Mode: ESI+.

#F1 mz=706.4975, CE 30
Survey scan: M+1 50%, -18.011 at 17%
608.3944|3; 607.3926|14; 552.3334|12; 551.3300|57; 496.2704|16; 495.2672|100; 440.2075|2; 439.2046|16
Ranked ion formulas (unconfirmed): C44H69NO4P+ (score 0.33, explains 70%). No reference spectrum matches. Eluted at 7.4 min.

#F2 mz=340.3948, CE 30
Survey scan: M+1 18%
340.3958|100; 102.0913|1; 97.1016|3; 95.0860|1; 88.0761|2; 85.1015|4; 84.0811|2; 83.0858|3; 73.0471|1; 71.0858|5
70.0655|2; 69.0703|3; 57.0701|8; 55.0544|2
Ion formula C23H50N+; adduct and structure open. Class: Organonitrogen compounds. This scan alone may not settle the call. Estimated probability 0.93. Eluted at 7.4 min.
Peak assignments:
340.3958 C23H50N+ (precursor)
97.1016 C7H13+
85.1015 C6H13+
83.0858 C6H11+
71.0858 C5H11+
69.0703 C5H9+
57.0701 C4H9+
55.0544 C4H7+

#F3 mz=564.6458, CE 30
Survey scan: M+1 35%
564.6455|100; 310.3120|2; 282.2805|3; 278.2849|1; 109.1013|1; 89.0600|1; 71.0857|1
By mass alone: 109.1013 C8H13+, 89.0600 C4H9O2+, 71.0857 C5H11+. No formula scored well. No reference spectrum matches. Eluted at 7.4 min.

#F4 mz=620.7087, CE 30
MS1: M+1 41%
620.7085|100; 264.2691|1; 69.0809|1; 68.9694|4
Likely inorganic or metal-containing ion. This scan alone may not settle the call. Estimated probability 0.78. Eluted at 7.4 min.

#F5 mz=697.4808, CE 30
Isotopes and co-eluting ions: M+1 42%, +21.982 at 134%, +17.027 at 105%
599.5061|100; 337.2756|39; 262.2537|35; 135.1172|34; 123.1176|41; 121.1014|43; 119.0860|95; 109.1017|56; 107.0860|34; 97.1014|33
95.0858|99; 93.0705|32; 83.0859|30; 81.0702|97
A weak lead: PA 36:4, C39H69O8P, [M+H]+. This scan alone may not settle the call. Estimated probability 0.53. Eluted at 7.4 min.
Peak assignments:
599.5061 C39H67O4+ (loss of H3PO4)
337.2756 C21H37O3+
135.1172 C10H15+
123.1176 C9H15+
121.1014 C9H13+
119.0860 C9H11+
109.1017 C8H13+
107.0860 C8H11+
97.1014 C7H13+
95.0858 C7H11+
93.0705 C7H9+
83.0859 C6H11+
81.0702 C6H9+

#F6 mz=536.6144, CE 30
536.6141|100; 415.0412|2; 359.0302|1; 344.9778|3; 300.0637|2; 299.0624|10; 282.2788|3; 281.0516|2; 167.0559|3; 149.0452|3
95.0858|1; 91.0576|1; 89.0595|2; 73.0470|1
By mass alone: 149.0452 C5H9O5+, 95.0858 C7H11+. No formula scored well. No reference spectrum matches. The spectrum may be mixed. Eluted at 7.4 min.

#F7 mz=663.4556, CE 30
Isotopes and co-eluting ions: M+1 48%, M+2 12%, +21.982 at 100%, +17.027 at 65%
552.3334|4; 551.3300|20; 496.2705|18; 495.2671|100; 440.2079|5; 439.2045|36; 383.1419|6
[M+H]+ of C42H63O4P, probably Tris(2,4-di-tert-butylphenyl)phosphate, CC(C)(C)c1ccc(OP(=O)(Oc2ccc(C(C)(C)C)cc2C(C)(C)C)Oc2ccc(C(C)(C)C)cc2C(C)(C)C)c(C(C)(C)C)c1. Class: Organic phosphoric acids and derivatives. Estimated probability 0.83. Eluted at 7.4 min.
Peak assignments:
551.3300 C34H48O4P+ (loss of C8H16)
495.2671 C30H40O4P+ (loss of C12H24)
439.2045 C26H32O4P+
383.1419 C22H24O4P+
Structure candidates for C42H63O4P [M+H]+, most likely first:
Tris(2,4-di-tert-butylphenyl)phosphate, CC(C)(C)c1ccc(OP(=O)(Oc2ccc(C(C)(C)C)cc2C(C)(C)C)Oc2ccc(C(C)(C)C)cc2C(C)(C)C)c(C(C)(C)C)c1, p=83%
something else, p=17%

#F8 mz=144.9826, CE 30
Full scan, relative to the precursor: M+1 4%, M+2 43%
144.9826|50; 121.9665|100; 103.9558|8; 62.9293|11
Likely inorganic or metal-containing ion. Estimated probability 0.80. Eluted at 7.4 min.

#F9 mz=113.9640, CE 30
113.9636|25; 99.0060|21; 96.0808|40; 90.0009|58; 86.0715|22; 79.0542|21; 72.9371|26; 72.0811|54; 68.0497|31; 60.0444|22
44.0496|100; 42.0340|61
No formula scored well. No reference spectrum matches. Eluted at 7.4 min.

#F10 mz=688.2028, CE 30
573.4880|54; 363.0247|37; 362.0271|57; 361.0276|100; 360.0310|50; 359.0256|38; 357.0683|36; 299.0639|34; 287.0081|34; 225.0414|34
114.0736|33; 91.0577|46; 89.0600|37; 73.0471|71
By mass alone: 89.0600 C4H9O2+. No formula scored well. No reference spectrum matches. The spectrum may be mixed. Eluted at 7.4 min.

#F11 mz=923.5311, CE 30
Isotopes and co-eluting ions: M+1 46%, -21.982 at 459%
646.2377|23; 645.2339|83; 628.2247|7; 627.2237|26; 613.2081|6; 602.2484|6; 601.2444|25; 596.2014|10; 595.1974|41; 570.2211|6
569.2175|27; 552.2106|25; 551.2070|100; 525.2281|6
Tentative composition C55H72N4NaO7+. Estimated probability 0.62. Eluted at 7.4 min.
Peak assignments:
645.2339 C35H34N4NaO7+
627.2237 C35H32N4NaO6+
613.2081 C34H30N4NaO6+
601.2444 C34H34N4NaO5+
595.1974 C34H28N4NaO5+
569.2175 C33H30N4NaO4+

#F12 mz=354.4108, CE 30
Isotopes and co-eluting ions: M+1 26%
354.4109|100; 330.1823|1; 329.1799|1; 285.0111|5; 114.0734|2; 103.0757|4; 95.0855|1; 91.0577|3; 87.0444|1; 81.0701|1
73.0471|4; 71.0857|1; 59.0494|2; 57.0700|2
Likely siloxane background ion. Estimated probability 0.95. Eluted at 7.4 min.

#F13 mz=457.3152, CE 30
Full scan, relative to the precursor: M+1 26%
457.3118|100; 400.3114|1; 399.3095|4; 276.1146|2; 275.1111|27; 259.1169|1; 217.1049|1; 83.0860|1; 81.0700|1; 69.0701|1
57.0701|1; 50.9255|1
Ranked ion formulas (unconfirmed): C23H46NaO7+ (score 0.65, explains 75%); C29H45O2S+ (score 0.10, explains 75%). If right, neutral C23H46O7, [M+Na]+. If C23H46NaO7+: fragment formulas: 399.3095 C21H44NaO5+, 275.1111 C10H20NaO7+, 217.1049 C8H18NaO5+. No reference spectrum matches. Eluted at 7.4 min.

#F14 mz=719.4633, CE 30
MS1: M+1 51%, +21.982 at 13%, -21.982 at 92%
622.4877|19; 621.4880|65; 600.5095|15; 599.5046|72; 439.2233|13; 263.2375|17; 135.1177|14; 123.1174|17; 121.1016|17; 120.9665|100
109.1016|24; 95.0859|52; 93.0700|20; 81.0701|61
Tentative composition C39H69NaO8P+. Class: Glycerophospholipids. Estimated probability 0.90. Eluted at 7.5 min.
Peak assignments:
621.4880 C39H66NaO4+ (loss of H3PO4)
439.2233 C21H37NaO6P+
263.2375 C18H31O+
135.1177 C10H15+
123.1174 C9H15+
121.1016 C9H13+
109.1016 C8H13+
95.0859 C7H11+
93.0700 C7H9+
81.0701 C6H9+

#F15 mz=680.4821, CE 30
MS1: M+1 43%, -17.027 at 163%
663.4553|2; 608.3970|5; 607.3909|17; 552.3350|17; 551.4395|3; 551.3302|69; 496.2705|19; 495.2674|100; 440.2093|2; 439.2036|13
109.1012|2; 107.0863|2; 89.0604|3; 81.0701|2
Tentatively Tris(2,4-di-tert-butylphenyl)phosphate, CC(C)(C)c1ccc(OP(=O)(Oc2ccc(C(C)(C)C)cc2C(C)(C)C)Oc2ccc(C(C)(C)C)cc2C(C)(C)C)c(C(C)(C)C)c1 (C42H63O4P, [M+NH4]+). Estimated probability 0.61. Eluted at 7.4 min.
Peak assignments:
551.3302 C34H48O4P+ (loss of C8H19N)
495.2674 C30H40O4P+ (loss of C12H27N)
439.2036 C26H32O4P+
Structure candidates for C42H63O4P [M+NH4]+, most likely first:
Tris(2,4-di-tert-butylphenyl)phosphate, CC(C)(C)c1ccc(OP(=O)(Oc2ccc(C(C)(C)C)cc2C(C)(C)C)Oc2ccc(C(C)(C)C)cc2C(C)(C)C)c(C(C)(C)C)c1, p=61%
something else, p=39%

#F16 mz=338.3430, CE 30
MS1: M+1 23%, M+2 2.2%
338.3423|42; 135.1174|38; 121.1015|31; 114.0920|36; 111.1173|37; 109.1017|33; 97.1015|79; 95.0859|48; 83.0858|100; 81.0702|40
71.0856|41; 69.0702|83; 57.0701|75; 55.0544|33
C22H44NO+; most likely C22H43NO as [M+H]+. No structure assigned. Class: Fatty Acyls. Estimated probability 0.94. Eluted at 7.5 min.
Peak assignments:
338.3423 C22H44NO+ (precursor)
135.1174 C10H15+
121.1015 C9H13+
114.0920 C6H12NO+
111.1173 C8H15+
109.1017 C8H13+
97.1015 C7H13+
95.0859 C7H11+
83.0858 C6H11+
81.0702 C6H9+
71.0856 C5H11+
69.0702 C5H9+
57.0701 C4H9+
55.0544 C4H7+

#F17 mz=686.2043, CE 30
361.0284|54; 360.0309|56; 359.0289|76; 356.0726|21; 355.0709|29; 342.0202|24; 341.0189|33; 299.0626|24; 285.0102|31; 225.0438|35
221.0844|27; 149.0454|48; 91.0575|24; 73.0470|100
Likely siloxane background ion. Estimated probability 0.95. The spectrum may be mixed. Eluted at 7.4 min.

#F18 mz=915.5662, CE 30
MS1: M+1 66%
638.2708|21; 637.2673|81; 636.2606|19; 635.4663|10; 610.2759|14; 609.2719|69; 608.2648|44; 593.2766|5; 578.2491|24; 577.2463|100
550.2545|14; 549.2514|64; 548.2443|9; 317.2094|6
Tentative composition C56H75N4O7+. Estimated probability 0.52. Eluted at 7.4 min.
Peak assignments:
637.2673 C36H37N4O7+
636.2606 C36H36N4O7+•
635.4663 C36H63N2O7+
609.2719 C35H37N4O6+
593.2766 C35H37N4O5+
577.2463 C34H33N4O5+
549.2514 C33H33N4O4+
548.2443 C35H34NO5+

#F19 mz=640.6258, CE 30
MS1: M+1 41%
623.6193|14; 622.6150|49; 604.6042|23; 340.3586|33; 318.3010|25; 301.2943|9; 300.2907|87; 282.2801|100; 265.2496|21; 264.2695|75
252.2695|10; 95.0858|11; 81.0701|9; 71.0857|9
Probably Cer 40:0;O3, C40H81NO4, as [M+H]+. Estimated probability 0.75. Eluted at 7.4 min.
Peak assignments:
622.6150 C40H80NO3+ (loss of H2O)
604.6042 C40H78NO2+ (loss of 2 H2O)
340.3586 C22H46NO+
318.3010 C18H40NO3+
300.2907 C18H38NO2+
282.2801 C18H36NO+
264.2695 C18H34N+
252.2695 C17H34N+
95.0858 C7H11+
81.0701 C6H9+
71.0857 C5H11+

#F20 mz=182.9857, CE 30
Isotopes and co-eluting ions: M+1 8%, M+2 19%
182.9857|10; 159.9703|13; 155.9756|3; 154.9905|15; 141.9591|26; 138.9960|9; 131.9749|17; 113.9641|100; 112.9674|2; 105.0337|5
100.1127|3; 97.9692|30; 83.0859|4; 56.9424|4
Likely inorganic or metal-containing ion. Estimated probability 0.80. Eluted at 7.4 min.

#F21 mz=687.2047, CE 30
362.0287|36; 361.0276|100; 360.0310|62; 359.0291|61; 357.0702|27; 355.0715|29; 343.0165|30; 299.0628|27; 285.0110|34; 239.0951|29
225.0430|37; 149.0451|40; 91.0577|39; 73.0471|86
Likely siloxane background ion. Estimated probability 0.95. The spectrum may be mixed. Eluted at 7.4 min.

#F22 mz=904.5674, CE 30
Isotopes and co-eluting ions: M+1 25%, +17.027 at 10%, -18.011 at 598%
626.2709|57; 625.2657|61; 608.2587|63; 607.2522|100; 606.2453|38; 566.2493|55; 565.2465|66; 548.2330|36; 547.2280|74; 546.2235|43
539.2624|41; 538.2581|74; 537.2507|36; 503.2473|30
Tentative composition C55H75N4O7+. The selected precursor is its M+1 isotope peak. Eluted at 7.5 min.

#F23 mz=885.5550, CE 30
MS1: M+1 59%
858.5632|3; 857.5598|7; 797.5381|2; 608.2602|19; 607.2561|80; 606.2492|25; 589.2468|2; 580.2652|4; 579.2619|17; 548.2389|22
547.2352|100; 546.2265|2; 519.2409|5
[M+H]+ of C55H72N4O6; a weak lead is Pheophytin-b, C=Cc1c(C)c2cc3nc(c4c5[nH]c(cc6nc(cc1[nH]2)C(C=O)=C6CC)c(C)c5C(=O)C4C(=O)OC)C(CCC(=O)OCC=C(C)CCCC(C)CCCC(C)CCCC(C)C)C3C or something close to it. Class: Tetrapyrroles and derivatives. Estimated probability 0.65. Eluted at 7.5 min.
Peak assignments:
857.5598 C54H73N4O5+ (loss of CO)
607.2561 C35H35N4O6+
606.2492 C35H34N4O6+•
579.2619 C34H35N4O5+
547.2352 C33H31N4O4+
519.2409 C32H31N4O3+
Structure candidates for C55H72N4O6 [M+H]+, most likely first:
Pheophytin-b, C=Cc1c(C)c2cc3nc(c4c5[nH]c(cc6nc(cc1[nH]2)C(C=O)=C6CC)c(C)c5C(=O)C4C(=O)OC)C(CCC(=O)OCC=C(C)CCCC(C)CCCC(C)CCCC(C)C)C3C, p=65%
something else, p=35%

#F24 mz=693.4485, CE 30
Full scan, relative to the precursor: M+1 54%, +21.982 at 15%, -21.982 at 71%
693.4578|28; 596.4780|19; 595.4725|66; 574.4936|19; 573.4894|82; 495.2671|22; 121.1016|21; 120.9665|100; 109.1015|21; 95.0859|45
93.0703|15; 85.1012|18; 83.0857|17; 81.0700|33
Ion formula C37H67NaO8P+; adduct and structure open. Class: Glycerophospholipids. Estimated probability 0.98. Eluted at 7.5 min.
Peak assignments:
595.4725 C37H64NaO4+ (loss of H3PO4)
121.1016 C9H13+
109.1015 C8H13+
95.0859 C7H11+
93.0703 C7H9+
85.1012 C6H13+
83.0857 C6H11+
81.0700 C6H9+

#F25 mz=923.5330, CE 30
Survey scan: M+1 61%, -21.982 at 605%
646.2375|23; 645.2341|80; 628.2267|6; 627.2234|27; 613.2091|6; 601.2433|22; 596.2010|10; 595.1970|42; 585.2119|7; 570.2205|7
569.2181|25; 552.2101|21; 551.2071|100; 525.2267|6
Tentative composition C55H72N4NaO7+. Estimated probability 0.62. Eluted at 7.4 min.
Peak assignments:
645.2341 C35H34N4NaO7+
627.2234 C35H32N4NaO6+
601.2433 C34H34N4NaO5+
595.1970 C34H28N4NaO5+
585.2119 C33H30N4NaO5+
569.2181 C33H30N4NaO4+

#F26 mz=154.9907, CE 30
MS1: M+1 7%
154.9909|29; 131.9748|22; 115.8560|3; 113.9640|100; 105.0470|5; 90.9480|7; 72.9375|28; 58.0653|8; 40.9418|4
Likely inorganic or metal-containing ion. Estimated probability 0.80. Eluted at 7.4 min.

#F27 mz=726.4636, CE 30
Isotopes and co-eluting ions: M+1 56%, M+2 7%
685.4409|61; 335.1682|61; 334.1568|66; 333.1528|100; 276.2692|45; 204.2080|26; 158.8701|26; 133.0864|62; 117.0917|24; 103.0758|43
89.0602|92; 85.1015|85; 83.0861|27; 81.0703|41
By mass alone: 133.0864 C6H13O3+, 117.0917 C6H13O2+, 103.0758 C5H11O2+, 89.0602 C4H9O2+, 85.1015 C6H13+, 83.0861 C6H11+, 81.0703 C6H9+. Ranked ion formulas (unconfirmed): C33H69NNaO14+ (score 0.33, explains 90%). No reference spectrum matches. Eluted at 7.5 min.

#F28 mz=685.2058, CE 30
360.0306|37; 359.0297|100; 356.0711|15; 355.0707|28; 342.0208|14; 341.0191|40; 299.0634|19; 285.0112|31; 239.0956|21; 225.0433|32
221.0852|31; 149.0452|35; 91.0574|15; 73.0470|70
Likely siloxane background ion. Estimated probability 0.95. The spectrum may be mixed. Eluted at 7.5 min.

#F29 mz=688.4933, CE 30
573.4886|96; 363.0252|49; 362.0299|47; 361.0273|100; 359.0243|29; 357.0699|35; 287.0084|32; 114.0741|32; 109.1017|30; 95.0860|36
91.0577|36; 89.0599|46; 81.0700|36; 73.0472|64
Tentative composition C37H71NO8P+. The spectrum may be mixed. Eluted at 7.4 min.

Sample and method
MS platform: Thermo Orbitrap Exploris 120
Study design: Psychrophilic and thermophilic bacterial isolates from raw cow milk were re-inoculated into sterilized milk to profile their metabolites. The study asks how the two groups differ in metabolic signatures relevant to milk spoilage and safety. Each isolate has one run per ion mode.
Strain: isolate BR2
Method: positive ion mode
Treatment: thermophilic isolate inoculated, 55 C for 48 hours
Group: thermophile
Material: sterilized milk culture
Data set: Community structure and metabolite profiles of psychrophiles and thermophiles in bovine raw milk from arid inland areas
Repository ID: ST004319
